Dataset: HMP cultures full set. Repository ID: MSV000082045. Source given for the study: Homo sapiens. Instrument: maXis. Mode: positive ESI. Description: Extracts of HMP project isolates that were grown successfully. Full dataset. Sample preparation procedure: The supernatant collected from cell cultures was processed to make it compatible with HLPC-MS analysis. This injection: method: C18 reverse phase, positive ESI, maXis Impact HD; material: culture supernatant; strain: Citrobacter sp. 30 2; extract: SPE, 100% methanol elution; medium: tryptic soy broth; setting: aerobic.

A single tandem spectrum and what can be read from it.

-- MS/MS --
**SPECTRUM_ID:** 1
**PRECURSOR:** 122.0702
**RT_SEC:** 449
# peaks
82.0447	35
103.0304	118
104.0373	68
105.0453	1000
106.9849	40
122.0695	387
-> Likely formula C6H7N3 ([M+H]+, ion C6H8N3+). A better scan would help confirm this.
Structure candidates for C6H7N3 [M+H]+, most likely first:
- 9% pyridine-3-carboximidamide, N=C(N)c1cccnc1
- 4% pyridine-2-carboximidamide, N=C(N)c1ccccn1
- 87% none of these
Annotated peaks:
- 122.0695 precursor
- 105.0453 C6H5N2+
